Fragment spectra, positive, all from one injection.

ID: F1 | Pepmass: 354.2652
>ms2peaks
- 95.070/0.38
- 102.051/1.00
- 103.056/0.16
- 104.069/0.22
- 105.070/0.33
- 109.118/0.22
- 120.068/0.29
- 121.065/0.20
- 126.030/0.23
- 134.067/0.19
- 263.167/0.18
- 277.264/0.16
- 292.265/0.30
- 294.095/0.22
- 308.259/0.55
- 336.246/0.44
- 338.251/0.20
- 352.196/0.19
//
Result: Peaks explained: 308.259 C19H34NO2+, 105.070 C8H9+. Ion formula probably C20H36NO4+. Observed at 14.8 min.

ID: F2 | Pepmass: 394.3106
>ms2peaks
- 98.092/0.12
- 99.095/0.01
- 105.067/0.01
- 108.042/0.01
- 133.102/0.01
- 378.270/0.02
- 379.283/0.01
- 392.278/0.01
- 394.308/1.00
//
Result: Main product ions: 133.102 C10H13+, 105.067 C8H9+. Ion formula C27H40NO+; adduct and structure open. Observed at 14.9 min.

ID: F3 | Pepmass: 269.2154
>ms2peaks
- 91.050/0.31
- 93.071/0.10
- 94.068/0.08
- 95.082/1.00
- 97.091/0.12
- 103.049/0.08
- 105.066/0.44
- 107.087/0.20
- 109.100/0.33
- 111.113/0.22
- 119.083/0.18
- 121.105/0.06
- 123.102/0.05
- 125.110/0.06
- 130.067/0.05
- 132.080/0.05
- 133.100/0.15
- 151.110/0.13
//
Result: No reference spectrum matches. Formula: undetermined. Fragments with one fitting formula: 107.087 C8H11+. Observed at 15.1 min.

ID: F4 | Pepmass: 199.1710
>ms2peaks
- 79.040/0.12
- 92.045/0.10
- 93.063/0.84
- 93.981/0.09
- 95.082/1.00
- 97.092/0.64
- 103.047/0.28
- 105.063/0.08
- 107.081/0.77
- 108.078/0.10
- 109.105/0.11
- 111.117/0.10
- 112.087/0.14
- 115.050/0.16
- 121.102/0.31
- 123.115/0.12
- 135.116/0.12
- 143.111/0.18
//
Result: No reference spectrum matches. Formula: undetermined. Fragments with one fitting formula: 111.117 C8H15+. Observed at 15.5 min.

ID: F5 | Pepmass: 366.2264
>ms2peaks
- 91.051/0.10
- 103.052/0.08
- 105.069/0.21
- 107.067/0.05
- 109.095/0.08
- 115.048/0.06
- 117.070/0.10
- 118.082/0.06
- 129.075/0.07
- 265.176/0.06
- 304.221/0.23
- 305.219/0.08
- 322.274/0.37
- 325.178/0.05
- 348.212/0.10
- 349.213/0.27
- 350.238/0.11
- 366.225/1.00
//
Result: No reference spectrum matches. Formula: undetermined. Losses from the precursor: H2O to 348.212. Fragments with one fitting formula: 115.048 C4H7N2O2+. Observed at 16.1 min.

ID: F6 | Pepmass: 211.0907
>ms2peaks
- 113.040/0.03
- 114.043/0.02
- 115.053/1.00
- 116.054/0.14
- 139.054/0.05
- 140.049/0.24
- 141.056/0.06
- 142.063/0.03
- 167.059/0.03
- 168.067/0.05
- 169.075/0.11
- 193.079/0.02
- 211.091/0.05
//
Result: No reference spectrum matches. Tentative formulas, best first: C10H15N2OS+ (40% of fragment height). Observed at 16.3 min.

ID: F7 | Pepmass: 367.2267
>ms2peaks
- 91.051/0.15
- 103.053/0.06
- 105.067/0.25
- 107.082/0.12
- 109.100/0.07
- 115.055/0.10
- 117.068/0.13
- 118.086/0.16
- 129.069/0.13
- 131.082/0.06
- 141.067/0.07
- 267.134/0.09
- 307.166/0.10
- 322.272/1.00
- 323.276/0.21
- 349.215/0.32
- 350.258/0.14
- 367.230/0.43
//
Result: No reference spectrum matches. Formula: undetermined. Losses from the precursor: H2O to 349.215. Fragments with one fitting formula: 118.086 C5H12NO2+. Observed at 16.3 min.

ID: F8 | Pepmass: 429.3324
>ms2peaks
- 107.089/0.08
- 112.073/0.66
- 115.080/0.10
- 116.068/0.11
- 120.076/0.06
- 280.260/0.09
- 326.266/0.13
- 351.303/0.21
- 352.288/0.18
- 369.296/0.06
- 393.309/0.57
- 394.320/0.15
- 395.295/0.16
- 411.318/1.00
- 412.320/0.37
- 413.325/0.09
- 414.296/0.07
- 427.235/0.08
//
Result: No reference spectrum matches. Formula: undetermined. Losses from the precursor: H2O to 411.318, 2 H2O to 393.309. Fragments with one fitting formula: 116.068 C5H10NO2+. Observed at 16.9 min.

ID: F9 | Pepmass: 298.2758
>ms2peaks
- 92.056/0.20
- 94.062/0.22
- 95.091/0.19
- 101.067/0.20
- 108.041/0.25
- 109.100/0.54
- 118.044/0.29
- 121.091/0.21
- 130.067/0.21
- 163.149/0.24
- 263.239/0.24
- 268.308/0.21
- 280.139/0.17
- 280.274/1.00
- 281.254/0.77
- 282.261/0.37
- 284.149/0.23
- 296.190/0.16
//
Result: Ion formula probably C18H36NO2+. Another ion of the same compound would help confirm this. Much of the strong signal is not assigned to this ion. Observed at 17.4 min.

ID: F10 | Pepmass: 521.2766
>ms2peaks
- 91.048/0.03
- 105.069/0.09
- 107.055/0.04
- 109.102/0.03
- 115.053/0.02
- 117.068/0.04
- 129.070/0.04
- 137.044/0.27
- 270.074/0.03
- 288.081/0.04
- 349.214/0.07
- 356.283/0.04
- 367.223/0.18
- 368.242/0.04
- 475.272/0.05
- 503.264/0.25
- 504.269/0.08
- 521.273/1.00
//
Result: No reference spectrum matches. Tentative formulas, best first: C29H37N4O5+ (93% of fragment height). Losses from the precursor: H2O to 503.264, CH2O2 to 475.272. Fragments with one fitting formula: 109.102 C8H13+. Observed at 17.5 min.

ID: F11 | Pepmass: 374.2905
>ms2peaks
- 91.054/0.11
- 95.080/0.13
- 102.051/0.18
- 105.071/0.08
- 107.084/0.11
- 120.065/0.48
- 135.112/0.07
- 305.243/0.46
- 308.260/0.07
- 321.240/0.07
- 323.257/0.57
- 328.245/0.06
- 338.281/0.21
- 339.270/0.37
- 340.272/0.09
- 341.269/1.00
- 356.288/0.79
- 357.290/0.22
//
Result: Fragments: 120.065 C4H10NO3+, 107.084 C8H11+, 105.071 C8H9+, 91.054 C7H7+. Ion formula probably C20H40NO5+. Observed at 17.6 min.

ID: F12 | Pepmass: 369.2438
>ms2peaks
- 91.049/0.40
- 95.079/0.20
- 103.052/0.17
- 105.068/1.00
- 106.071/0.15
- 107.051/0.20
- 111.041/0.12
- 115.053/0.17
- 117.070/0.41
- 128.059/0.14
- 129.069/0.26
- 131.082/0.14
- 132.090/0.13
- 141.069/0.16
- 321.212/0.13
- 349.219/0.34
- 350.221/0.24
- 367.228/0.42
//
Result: Ion formula probably C24H33O3+. Observed at 17.7 min.

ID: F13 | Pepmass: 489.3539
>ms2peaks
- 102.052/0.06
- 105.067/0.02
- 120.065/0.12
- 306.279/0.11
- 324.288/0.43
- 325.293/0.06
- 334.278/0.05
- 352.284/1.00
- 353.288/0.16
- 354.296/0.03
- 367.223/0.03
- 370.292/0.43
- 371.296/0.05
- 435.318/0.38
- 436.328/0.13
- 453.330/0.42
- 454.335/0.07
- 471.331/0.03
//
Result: Ion formula probably C30H49O5+. The call may need more than this one scan. Much of the strong signal is not assigned to this ion. Observed at 17.8 min.

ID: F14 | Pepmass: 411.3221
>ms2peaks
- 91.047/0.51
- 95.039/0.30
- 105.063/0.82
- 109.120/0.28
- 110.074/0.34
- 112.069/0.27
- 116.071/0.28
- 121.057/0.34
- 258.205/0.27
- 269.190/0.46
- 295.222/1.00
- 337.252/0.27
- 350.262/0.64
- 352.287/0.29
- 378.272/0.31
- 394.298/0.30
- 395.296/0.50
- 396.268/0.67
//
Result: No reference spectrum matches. Formula: undetermined. Fragments with one fitting formula: 116.071 C5H10NO2+, 105.063 C3H9N2O2+. Observed at 17.9 min.

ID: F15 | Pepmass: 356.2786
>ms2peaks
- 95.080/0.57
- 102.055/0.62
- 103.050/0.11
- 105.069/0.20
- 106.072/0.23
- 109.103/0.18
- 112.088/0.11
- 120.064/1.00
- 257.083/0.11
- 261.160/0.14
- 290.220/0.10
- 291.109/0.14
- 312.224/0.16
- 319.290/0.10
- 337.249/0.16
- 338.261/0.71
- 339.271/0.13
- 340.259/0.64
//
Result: Assigned ions: 120.064 C4H10NO3+, 105.069 C8H9+, 102.055 C4H8NO2+. C20H38NO4+; most likely C20H37NO4 as [M+H]+. No structure assigned. Observed at 17.9 min.

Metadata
Sample origin: Bacillus velezensis
Acquired on: micrOTOF-Q II
Study design: Marine bacteria isolates were grown in A1 liquid medium and extracted with ethyl acetate for molecular networking. Isolates are annotated with insecticidal and cytotoxic activity and origin.
Medium: A1 liquid medium
Method: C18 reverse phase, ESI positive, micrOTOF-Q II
Insecticidal activity class: C
Material: bacterial culture extract
Extract: ethyl acetate
Data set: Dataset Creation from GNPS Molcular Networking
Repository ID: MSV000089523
